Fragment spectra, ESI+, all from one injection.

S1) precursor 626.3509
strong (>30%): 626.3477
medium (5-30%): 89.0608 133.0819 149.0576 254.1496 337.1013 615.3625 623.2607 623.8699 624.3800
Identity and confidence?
Composition C30H53NNaO11+; not identified further. This ion alone may not settle the call. Retention 3.5 min.

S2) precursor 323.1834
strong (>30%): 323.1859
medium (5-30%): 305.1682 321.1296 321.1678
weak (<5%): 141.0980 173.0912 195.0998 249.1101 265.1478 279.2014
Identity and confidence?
Tentative composition C18H27O5+. This spectrum alone may not be enough to confirm it. Retention 3.5 min.

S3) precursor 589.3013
strong (>30%): 343.1655 [C19H23N2O4+] 589.3030 [C33H41N4O6+ precursor]
medium (5-30%): 211.1280 [C7H19N2O5+] 344.1698 464.2150
weak (<5%): 283.1492 465.2256 [C28H33O6+] 466.2299 467.2470 587.2856
Which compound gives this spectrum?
[M+H]+ of C33H40N4O6; best candidate, uncertain: C=CC1=C(C)C(CC2=NC(=Cc3[nH]c(CC4NC(=O)C(C)=C4CC)c(C)c3CCC(=O)O)C(CCC(=O)O)=C2C)NC1=O. Class: Tetrapyrroles and derivatives. (p = 0.59). Retention 3.5 min.
Possible structures for C33H40N4O6 [M+H]+ (probability): C=CC1=C(C)C(CC2=NC(=Cc3[nH]c(CC4NC(=O)C(C)=C4CC)c(C)c3CCC(=O)O)C(CCC(=O)O)=C2C)NC1=O: 0.59 | other: 0.41

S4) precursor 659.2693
strong (>30%): 181.0502 [C9H9O4+] 343.1092
medium (5-30%): 153.0530 187.1120 [C13H15O+] 204.0719 325.1071 [C19H17O5+] 337.1024 347.1510 [C19H23O6+] 451.0510 [C19H15O13+] 605.5222
What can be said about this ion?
C34H43O13+; most likely C34H42O13 as [M+H]+. No structure assigned. A better scan would help confirm this. (p = 0.71). Retention 3.5 min.

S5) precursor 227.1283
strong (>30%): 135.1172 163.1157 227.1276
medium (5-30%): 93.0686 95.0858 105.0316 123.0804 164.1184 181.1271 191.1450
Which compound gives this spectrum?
Tentative composition C12H19O4+. Retention 3.5 min.

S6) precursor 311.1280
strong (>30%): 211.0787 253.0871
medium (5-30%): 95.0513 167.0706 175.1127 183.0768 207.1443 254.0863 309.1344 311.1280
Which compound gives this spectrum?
Tentative composition C19H19O4+. Some main peaks are unassigned, so the spectrum may be mixed. Retention 3.5 min.

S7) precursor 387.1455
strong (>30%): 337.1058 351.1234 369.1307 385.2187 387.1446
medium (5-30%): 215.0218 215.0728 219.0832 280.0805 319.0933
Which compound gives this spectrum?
Tentative composition C21H23O7+. A better scan would help confirm this. Retention 3.5 min.

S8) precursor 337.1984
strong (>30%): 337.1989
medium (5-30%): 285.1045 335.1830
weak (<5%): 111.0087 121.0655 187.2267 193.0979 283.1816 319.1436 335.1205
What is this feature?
Tentative composition C15H25N6O3+. A better scan would help confirm this. Retention 3.6 min.

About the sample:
Organism: Homo sapiens
Instrument: maXis
Material: feces
Project: Danone fermentation study
